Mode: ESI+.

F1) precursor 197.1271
51.0219;37 C4H3+ (loss of C6H14N2O2)
53.0379;26 C4H5+ (loss of C6H12N2O2)
56.0478;40 C3H6N+ (loss of C7H11NO2)
57.0432;13 C2H5N2+ (loss of C8H12O2)
57.0604;24
58.0268;13
68.0513;23
69.0434;13 C3H5N2+ (loss of C7H12O2)
70.0643;100 C4H8N+ (loss of C6H9NO2)
77.0365;50
78.0440;31
103.0362;10
127.0561;11
152.0489;22
Call: Likely formula C10H16N2O2 ([M+H]+, ion C10H17N2O2+). This scan alone may not settle the call. RT = 65 s

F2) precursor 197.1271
51.0133;7
53.0281;7
54.0247;7
55.0437;7
56.0382;14
57.0104;25
57.0457;17 C2H5N2+ (loss of C8H12O2)
65.9959;7 C3NO+ (loss of C7H17NO)
68.0369;23
69.0294;6
70.0528;100
Call: Ion formula probably C10H17N2O2+. Likely class: Carboxylic acids and derivatives. This scan alone may not settle the call. RT = 64 s.
Candidates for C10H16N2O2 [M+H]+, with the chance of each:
- 2-(pyrrolidine-1-carbonyl)pyrrolidine-1-carbaldehyde, O=CN1CCCC1C(=O)N1CCCC1 (12%)
- none of these (88%)

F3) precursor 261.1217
51.0123;14
52.0155;20
65.0264;32
68.0348;16
70.0509;97
77.0231;100 C2H5O3+ (loss of C12H12N2)
78.0258;15
80.0315;14
91.0356;45
98.0257;12
103.0315;16
106.9957;20
107.0262;50
217.0404;14
Call: Ion formula C14H17N2O3+; adduct and structure open. This scan alone may not settle the call. RT = 63 s

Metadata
Source: Antarctic bacteria
Mass spectrometer: Agilent QTOF
Preparation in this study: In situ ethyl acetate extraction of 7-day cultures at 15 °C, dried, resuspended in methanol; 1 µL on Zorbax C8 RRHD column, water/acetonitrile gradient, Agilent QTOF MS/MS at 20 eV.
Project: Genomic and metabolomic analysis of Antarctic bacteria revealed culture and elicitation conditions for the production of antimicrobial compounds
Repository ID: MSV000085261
